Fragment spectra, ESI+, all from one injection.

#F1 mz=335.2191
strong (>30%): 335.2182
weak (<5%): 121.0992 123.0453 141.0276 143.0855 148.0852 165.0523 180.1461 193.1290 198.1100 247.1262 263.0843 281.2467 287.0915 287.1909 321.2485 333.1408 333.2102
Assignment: Best ion formula, uncertain: C18H32NaO4+. A better scan would help confirm this. Elutes at 305 s.

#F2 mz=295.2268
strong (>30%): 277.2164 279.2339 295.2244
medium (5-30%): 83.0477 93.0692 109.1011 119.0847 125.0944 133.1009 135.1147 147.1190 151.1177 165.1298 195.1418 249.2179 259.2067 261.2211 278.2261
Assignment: Neutral losses: H2O to 277.2164. Low-mass fragments fit 133.1009 C10H13+, 119.0847 C9H11+, 109.1011 C8H13+, 93.0692 C7H9+. Elutes at 306 s.

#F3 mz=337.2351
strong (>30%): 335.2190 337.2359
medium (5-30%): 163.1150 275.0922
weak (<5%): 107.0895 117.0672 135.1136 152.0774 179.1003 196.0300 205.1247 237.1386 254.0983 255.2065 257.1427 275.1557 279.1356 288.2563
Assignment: Likely formula C18H34O4 ([M+Na]+, ion C18H34NaO4+). Elutes at 306 s.

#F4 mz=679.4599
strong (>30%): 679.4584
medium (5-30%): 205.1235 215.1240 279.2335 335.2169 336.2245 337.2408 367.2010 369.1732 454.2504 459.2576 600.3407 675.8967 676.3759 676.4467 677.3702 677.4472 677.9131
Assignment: Best ion formula, uncertain: C33H68NaO12+. This ion alone may not settle the call. Elutes at 307 s.

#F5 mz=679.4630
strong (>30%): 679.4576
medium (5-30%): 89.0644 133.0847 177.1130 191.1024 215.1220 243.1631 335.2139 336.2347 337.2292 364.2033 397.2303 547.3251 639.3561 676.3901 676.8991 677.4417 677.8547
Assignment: Best ion formula, uncertain: C33H68NaO12+. This ion alone may not settle the call. Elutes at 307 s.

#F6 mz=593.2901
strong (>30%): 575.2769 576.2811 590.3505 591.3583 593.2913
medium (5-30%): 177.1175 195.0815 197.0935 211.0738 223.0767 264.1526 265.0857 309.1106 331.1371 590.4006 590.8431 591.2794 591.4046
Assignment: Neutral losses: H2O to 575.2769. Elutes at 309 s.

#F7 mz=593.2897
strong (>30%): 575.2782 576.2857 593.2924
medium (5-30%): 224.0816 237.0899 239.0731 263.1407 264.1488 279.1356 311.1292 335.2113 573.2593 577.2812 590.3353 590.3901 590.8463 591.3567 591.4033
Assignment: Neutral losses: H2O to 575.2782. Tentative formulas, best first: C30H45N2O8S+ (54% of fragment height). Elutes at 311 s.

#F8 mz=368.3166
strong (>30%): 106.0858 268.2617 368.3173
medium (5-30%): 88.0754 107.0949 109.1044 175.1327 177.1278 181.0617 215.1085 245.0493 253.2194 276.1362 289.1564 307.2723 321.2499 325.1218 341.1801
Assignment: A weak lead: FA 18:2 amide of diethanolamine, C22H41NO3, [M+H]+. Elutes at 311 s.
Assigned peaks: 368.3173 = precursor | 177.1278 = C12H17O+ | 175.1327 = C9H19O3+ | 106.0858 = C4H12NO2+ | 88.0754 = C4H10NO+

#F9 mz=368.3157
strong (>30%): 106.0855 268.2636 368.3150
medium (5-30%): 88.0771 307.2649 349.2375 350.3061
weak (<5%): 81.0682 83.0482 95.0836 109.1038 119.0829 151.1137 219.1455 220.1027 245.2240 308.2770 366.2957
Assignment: Probably FA 18:2 amide of diethanolamine, C22H41NO3, as [M+H]+. Elutes at 311 s.
Assigned peaks: 368.3150 = precursor | 350.3061 = C22H40NO2+ | 268.2636 = C17H34NO+ | 106.0855 = C4H12NO2+ | 83.0482 = C5H7O+

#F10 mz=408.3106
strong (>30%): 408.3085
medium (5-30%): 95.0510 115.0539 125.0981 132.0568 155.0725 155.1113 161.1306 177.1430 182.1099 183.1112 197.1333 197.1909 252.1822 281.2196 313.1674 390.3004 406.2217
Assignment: Best ion formula, uncertain: C24H42NO4+. Elutes at 313 s.

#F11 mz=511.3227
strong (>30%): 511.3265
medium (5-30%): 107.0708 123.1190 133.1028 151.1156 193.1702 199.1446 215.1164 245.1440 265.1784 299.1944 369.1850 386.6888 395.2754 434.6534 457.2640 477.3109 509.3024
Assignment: Low-mass fragments fit 107.0708 C4H11O3+. Elutes at 313 s.

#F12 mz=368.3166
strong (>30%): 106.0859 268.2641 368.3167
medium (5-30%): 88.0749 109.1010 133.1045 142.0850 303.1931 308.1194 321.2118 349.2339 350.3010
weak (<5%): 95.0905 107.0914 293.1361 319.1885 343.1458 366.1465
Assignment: A weak lead: FA 18:2 amide of diethanolamine, C22H41NO3, [M+H]+. Elutes at 313 s.
Assigned peaks: 368.3167 = precursor | 268.2641 = C17H34NO+ | 109.1010 = C8H13+ | 106.0859 = C4H12NO2+ | 88.0749 = C4H10NO+

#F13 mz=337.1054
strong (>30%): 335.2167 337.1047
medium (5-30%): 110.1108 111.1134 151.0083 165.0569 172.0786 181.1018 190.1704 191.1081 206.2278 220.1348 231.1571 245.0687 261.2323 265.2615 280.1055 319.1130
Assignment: Best ion formula, uncertain: C18H18NaO5+. A better scan would help confirm this. Elutes at 313 s.

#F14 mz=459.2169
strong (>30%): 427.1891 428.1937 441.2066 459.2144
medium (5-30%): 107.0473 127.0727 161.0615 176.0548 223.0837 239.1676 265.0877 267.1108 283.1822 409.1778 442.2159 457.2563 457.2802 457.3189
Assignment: Neutral losses: H2O to 441.2066, CH4O to 427.1891. Elutes at 316 s.

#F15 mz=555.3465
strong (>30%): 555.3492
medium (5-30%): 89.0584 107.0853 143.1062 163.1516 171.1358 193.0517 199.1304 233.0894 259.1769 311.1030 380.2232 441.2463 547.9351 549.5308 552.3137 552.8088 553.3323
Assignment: Low-mass fragments fit 107.0853 C8H11+. Elutes at 316 s.

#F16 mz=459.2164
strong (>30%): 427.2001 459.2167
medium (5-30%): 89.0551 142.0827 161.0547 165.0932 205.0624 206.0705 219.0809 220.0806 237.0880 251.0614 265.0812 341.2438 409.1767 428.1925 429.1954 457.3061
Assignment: Unassigned. Elutes at 317 s.

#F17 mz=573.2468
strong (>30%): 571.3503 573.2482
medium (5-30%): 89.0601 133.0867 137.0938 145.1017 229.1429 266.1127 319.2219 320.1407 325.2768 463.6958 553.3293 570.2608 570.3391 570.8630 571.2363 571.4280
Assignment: Low-mass fragments fit 89.0601 C4H9O2+. Often a marker: 89.0601 (polyethylene glycol unit); isomers are possible. Elutes at 318 s.

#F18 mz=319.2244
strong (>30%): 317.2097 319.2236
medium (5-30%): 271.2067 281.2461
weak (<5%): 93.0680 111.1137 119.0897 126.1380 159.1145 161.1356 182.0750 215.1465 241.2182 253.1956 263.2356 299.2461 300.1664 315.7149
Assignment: Best ion formula, uncertain: C18H32NaO3+. This ion alone may not settle the call. Elutes at 318 s.

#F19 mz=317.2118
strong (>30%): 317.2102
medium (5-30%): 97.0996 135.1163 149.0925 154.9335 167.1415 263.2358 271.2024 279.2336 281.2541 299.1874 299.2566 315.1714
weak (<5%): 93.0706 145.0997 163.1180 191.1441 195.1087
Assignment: Composition C20H29O3+; not identified further. A better scan would help confirm this. Elutes at 319 s.

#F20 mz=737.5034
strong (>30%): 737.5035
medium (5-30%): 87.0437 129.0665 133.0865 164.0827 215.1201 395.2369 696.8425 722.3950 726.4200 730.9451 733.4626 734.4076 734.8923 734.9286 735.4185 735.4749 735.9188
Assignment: Composition C36H74NaO13+; not identified further. This ion alone may not settle the call. Elutes at 322 s.

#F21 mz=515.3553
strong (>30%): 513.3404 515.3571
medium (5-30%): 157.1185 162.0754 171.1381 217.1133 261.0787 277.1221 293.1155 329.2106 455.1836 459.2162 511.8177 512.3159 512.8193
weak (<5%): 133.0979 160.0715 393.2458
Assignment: Best ion formula, uncertain: C28H51O8+. A better scan would help confirm this. Elutes at 323 s.

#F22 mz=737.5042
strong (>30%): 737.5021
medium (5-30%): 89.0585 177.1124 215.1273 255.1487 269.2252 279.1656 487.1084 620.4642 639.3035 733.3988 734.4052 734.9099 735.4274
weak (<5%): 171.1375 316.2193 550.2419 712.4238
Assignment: Best ion formula, uncertain: C36H74NaO13+. This ion alone may not settle the call. Elutes at 323 s.

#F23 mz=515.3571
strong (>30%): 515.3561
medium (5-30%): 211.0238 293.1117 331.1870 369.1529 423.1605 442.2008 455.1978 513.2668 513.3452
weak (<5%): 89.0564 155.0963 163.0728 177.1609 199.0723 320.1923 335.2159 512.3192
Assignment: Best ion formula, uncertain: C28H51O8+. A better scan would help confirm this. Elutes at 324 s.

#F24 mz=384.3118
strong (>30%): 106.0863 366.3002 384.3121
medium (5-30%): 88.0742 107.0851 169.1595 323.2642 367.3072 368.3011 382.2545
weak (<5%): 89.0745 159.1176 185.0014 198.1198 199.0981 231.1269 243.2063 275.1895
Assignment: Best ion formula, uncertain: C22H42NO4+. Elutes at 324 s.
Assigned peaks: 384.3121 = precursor | 366.3002 = C22H40NO3+ | 107.0851 = C8H11+ | 106.0863 = C4H12NO2+

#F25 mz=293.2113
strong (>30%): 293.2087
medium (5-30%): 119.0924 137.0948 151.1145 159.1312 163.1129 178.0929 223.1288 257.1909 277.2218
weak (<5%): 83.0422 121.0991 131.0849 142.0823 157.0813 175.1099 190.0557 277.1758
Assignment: Neutral losses: 2 H2O to 257.1909. Low-mass fragments fit 131.0849 C10H11+. Elutes at 325 s.
